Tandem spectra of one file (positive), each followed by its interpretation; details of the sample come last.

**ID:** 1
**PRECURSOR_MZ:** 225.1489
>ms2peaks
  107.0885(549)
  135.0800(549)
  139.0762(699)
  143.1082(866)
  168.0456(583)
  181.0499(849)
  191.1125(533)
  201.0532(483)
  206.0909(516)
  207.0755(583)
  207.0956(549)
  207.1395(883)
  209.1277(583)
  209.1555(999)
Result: Ion formula probably C13H21O3+. Much of the strong signal is not assigned to this ion. Eluted at 145 s.

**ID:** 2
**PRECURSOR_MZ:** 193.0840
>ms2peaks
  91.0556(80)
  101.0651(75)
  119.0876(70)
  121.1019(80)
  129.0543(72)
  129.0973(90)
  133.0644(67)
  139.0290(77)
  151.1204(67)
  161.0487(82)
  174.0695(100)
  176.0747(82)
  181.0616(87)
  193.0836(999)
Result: Ion formula probably C9H14NaO3+. A better scan would help confirm this. Eluted at 147 s.

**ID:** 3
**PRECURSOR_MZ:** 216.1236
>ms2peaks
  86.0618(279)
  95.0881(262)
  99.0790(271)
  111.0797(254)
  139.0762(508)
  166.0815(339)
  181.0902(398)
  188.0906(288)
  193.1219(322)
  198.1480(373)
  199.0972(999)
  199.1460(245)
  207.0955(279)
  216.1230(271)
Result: Ion formula probably C10H18NO4+. Eluted at 136 s.

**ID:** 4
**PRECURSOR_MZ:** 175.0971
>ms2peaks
  83.0869(42) C6H11+ (loss of C2H4O4)
  95.0823(34)
  111.0807(140) C7H11O+ (loss of CH2O2 + H2O)
  112.0807(34)
  113.0968(47) C7H13O+ (loss of CH2O3)
  129.0902(138) C7H13O2+ (loss of CH2O2)
  131.1031(24)
  139.0654(29)
  141.0914(24)
  157.0870(287) C8H13O3+ (loss of H2O)
  158.0896(61)
  159.1013(27)
  164.0551(31)
  175.0968(999) C8H15O4+ (precursor)
Result: C8H15O4+; most likely C8H14O4 as [M+H]+. No structure assigned. Confidence 0.88. Eluted at 160 s.
Chance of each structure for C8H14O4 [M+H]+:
- Suberic acid, O=C(O)CCCCCCC(=O)O 0.22
- not listed 0.78

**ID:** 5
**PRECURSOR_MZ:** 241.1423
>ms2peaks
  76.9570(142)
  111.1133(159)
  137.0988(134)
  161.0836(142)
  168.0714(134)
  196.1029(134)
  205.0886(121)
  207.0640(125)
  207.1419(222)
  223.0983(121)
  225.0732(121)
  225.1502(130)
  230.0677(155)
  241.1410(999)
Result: Ion formula probably C13H21O4+. A better scan would help confirm this. Much of the strong signal is not assigned to this ion. Eluted at 144 s.

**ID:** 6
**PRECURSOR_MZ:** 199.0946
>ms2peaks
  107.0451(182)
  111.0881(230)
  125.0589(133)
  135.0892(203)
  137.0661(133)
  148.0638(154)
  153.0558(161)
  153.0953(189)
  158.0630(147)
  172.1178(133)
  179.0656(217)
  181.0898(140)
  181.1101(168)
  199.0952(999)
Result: Ion formula C8H16NaO4+; adduct and structure open. This ion alone may not settle the call. Much of the strong signal is not assigned to this ion. Eluted at 163 s.

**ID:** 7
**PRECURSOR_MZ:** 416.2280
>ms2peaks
  101.0274(47)
  102.0951(51)
  115.0409(68)
  123.1199(151)
  159.0658(127) C7H11O4+
  176.0919(45) C7H14NO4+
  178.1346(61)
  202.1046(116)
  216.1238(414) C10H18NO4+
  217.1291(75)
  242.1423(58)
  274.1356(55)
  315.1164(48)
  416.2278(999) C20H34NO8+ (precursor)
Result: C20H34NO8+; most likely C20H33NO8 as [M+H]+. No structure assigned. A better scan would help confirm this. Confidence 0.92. Eluted at 154 s.
Chance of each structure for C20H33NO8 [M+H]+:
- COC(=O)CCC(=O)OCCN1C(C)(C)CC(OC(=O)CCC(=O)O)CC1(C)C (in silico) 0.16
- not listed 0.84

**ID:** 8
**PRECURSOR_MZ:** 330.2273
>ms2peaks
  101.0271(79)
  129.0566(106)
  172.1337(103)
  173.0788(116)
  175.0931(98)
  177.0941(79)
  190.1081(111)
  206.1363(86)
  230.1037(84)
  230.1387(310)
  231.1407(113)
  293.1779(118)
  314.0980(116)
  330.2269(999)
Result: Ion formula probably C17H32NO5+. A better scan would help confirm this. Eluted at 146 s.

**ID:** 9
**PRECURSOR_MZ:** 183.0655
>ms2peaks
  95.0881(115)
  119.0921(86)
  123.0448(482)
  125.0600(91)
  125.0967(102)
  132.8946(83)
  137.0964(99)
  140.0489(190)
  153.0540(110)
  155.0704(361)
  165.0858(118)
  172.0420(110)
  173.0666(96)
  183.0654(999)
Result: C9H11O4+; most likely C9H10O4 as [M+H]+. No structure assigned. Eluted at 160 s.

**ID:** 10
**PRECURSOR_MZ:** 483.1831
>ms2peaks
  137.0604(86) C8H9O2+
  181.0514(58) C9H9O4+
  184.0596(63)
  207.0901(55)
  225.1107(102)
  239.1237(81) C11H20NaO4+
  281.1432(147)
  283.1500(93) C13H24NaO5+
  297.1708(66)
  315.1214(72)
  351.1421(66) C16H24NaO7+ (loss of C5H8O4)
  358.1926(60)
  391.1505(58)
  483.1843(999) C21H32NaO11+ (precursor)
Result: C21H32NaO11+; most likely C21H32O11 as [M+Na]+. No structure assigned. This ion alone may not settle the call. Confidence 0.74. Eluted at 155 s.

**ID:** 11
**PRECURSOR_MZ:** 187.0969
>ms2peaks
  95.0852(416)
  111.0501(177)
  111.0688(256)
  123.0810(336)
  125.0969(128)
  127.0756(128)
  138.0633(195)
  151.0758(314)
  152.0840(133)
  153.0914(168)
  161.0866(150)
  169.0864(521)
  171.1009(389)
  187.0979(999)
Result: Ion formula C9H15O4+; adduct and structure open. Eluted at 147 s.

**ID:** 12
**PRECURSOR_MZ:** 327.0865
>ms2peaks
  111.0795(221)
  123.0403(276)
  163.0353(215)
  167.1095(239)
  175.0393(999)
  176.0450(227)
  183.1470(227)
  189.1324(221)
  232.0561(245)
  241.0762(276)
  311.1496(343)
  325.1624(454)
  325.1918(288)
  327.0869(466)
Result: Ion formula probably C18H15O6+. A better scan would help confirm this. Much of the strong signal is not assigned to this ion. Eluted at 162 s.

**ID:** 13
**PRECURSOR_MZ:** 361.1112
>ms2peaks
  141.0942(97)
  163.0750(91) C10H11O2+ (loss of C5H10O8)
  174.0623(88)
  181.0506(999) C9H9O4+ (loss of C6H12O6)
  182.0554(122)
  212.0721(105)
  216.0668(91)
  302.1203(91)
  307.1917(94)
  308.0580(116)
  320.9658(111)
  325.0930(97) C15H17O8+ (loss of 2 H2O)
  332.1140(88)
  343.1079(216)
Result: Ion formula probably C15H21O10+. A better scan would help confirm this. Confidence 0.87. Eluted at 133 s.

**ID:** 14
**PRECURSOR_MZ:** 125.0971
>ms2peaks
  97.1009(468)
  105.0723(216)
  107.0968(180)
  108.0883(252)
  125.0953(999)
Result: Ion formula C8H13O+; adduct and structure open. A better scan would help confirm this. Eluted at 165 s.

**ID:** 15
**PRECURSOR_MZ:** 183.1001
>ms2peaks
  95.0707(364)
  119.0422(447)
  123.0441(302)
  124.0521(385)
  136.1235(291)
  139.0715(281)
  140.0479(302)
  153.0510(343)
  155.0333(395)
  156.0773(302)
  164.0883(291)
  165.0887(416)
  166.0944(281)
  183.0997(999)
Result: Ion formula C10H15O3+; adduct and structure open. A better scan would help confirm this. Eluted at 157 s.

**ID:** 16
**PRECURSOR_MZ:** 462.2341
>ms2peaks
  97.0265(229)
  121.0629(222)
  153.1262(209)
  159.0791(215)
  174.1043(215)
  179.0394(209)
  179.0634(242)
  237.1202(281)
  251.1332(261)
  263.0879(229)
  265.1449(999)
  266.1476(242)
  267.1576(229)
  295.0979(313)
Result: Ion formula probably C21H36NO10+. A better scan would help confirm this. Eluted at 153 s.

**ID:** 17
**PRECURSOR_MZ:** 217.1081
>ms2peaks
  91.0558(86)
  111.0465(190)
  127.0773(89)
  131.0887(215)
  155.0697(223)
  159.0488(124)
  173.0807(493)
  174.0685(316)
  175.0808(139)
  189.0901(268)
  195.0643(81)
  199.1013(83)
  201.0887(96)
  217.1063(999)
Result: Ion formula C10H17O5+; adduct and structure open. A better scan would help confirm this. Eluted at 165 s.

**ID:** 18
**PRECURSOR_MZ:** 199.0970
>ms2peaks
  95.0488(655) C6H7O+ (loss of C4H8O3)
  99.0453(452) C5H7O2+ (loss of C5H8O2)
  108.0799(203)
  111.0818(175) C7H11O+ (loss of C3H4O3)
  125.0611(243) C7H9O2+ (loss of C3H6O2)
  139.0740(304) C8H11O2+ (loss of C2H4O2)
  141.0559(189) C7H9O3+ (loss of C3H6O)
  141.0867(182)
  153.0933(243)
  159.9666(196)
  163.0758(189) C10H11O2+ (loss of 2 H2O)
  181.0865(999) C10H13O3+ (loss of H2O)
  182.0904(243)
  199.0958(574) C10H15O4+ (precursor)
Result: C10H15O4+; most likely C10H14O4 as [M+H]+. No structure assigned. Confidence 0.90. Eluted at 136 s.

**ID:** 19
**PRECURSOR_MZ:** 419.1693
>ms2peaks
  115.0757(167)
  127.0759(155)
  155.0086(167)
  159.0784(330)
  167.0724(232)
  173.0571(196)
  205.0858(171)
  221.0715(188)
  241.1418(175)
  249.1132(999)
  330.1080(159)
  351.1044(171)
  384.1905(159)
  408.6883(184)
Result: Ion formula C22H27O8+; adduct and structure open. A better scan would help confirm this. Much of the strong signal is not assigned to this ion. Eluted at 165 s.

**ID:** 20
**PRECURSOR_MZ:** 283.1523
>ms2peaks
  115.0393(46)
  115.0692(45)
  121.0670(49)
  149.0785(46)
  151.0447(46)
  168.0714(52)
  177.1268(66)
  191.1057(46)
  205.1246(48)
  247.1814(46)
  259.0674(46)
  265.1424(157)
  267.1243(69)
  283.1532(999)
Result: Ion formula probably C15H23O5+. Eluted at 148 s.

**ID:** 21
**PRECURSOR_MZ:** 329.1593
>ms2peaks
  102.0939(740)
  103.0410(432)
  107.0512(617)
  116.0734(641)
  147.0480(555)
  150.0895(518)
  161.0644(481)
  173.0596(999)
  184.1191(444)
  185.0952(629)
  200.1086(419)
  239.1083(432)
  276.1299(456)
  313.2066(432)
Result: Ion formula probably C16H25O7+. A better scan would help confirm this. Much of the strong signal is not assigned to this ion. Eluted at 156 s.

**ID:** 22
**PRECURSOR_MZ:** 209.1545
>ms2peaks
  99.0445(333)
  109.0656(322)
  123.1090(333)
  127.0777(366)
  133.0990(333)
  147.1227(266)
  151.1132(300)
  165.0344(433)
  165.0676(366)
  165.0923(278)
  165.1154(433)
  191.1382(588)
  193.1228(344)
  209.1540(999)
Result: Ion formula probably C13H21O2+. Eluted at 163 s.

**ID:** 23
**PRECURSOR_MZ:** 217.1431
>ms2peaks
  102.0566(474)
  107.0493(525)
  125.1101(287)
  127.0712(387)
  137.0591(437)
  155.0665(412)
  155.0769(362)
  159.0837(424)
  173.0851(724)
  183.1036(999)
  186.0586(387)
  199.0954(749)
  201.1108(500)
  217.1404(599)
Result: No confident formula. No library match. Eluted at 163 s.

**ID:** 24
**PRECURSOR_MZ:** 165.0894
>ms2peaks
  105.0704(159) C8H9+ (loss of C2H4O2)
  107.0907(165)
  109.0637(311) C7H9O+ (loss of C3H4O)
  121.0673(146)
  125.0815(185)
  132.0514(119)
  137.0967(199) C9H13O+ (loss of CO)
  147.0795(179) C10H11O+ (loss of H2O)
  149.1250(165)
  165.0890(999)
Result: C10H13O2+; most likely C10H12O2 as [M+H]+. No structure assigned. Confidence 0.75. Eluted at 154 s.
Chance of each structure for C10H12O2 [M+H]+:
- O-Cresyl glycidyl ether, Cc1ccccc1OCC1CO1 0.25
- 2-ethylidene-3,3a,4,5-tetrahydro-1-benzofuran-6-one, CC=C1CC2CCC(=O)C=C2O1 0.05
- 3a-methyl-2,3,4,5-tetrahydroindene-1,6-dione, CC12CCC(=O)C=C1C(=O)CC2 0.04
- not listed 0.66

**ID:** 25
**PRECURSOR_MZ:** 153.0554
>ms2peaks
  93.0370(158)
  93.0695(118)
  94.0365(136)
  111.0459(123) C6H7O2+ (loss of C2H2O)
  111.0795(110)
  117.0686(105)
  117.9342(127)
  125.0608(802) C7H9O2+ (loss of CO)
  125.0953(136)
  126.0942(136)
  131.0391(149)
  135.0450(110) C8H7O2+ (loss of H2O)
  153.0548(999) C8H9O3+ (precursor)
Result: C8H9O3+; most likely C8H8O3 as [M+H]+. No structure assigned. Confidence 0.83. Eluted at 147 s.
Chance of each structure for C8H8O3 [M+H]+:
- Vanillin, COc1cc(C=O)ccc1O 0.24
- 2-acetyl-4-methylidenecyclopentane-1,3-dione, C=C1CC(=O)C(C(C)=O)C1=O 0.04
- not listed 0.72

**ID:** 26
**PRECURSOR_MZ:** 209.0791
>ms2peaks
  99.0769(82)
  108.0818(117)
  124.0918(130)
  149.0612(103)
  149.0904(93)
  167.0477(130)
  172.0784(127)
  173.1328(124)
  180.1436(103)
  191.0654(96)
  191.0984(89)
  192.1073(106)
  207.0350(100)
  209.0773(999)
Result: Ion formula probably C9H14NaO4+. A better scan would help confirm this. Eluted at 147 s.

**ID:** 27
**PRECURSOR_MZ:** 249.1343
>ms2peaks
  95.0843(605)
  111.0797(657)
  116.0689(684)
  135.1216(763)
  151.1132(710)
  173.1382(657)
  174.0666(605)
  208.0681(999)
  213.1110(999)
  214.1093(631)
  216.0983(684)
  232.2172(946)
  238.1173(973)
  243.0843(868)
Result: Ion formula C11H21O6+; adduct and structure open. A better scan would help confirm this. Eluted at 160 s.

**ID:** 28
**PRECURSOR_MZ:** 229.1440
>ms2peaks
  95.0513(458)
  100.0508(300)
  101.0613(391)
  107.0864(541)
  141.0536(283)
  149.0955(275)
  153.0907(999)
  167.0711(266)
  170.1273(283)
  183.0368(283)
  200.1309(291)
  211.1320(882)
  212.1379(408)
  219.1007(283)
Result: Ion formula probably C12H21O4+. Eluted at 144 s.

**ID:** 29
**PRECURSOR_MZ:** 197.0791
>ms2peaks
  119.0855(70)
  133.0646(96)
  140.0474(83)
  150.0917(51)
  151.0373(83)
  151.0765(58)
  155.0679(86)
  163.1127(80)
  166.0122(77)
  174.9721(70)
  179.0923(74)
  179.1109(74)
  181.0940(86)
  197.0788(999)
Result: Ion formula C8H14NaO4+; adduct and structure open. This ion alone may not settle the call. Eluted at 160 s.

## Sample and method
Instrument: maXis
This injection: method: reverse phase C18, positive ESI, Maxis Impact II; run type: blank
Data set: Lululemon clothes study
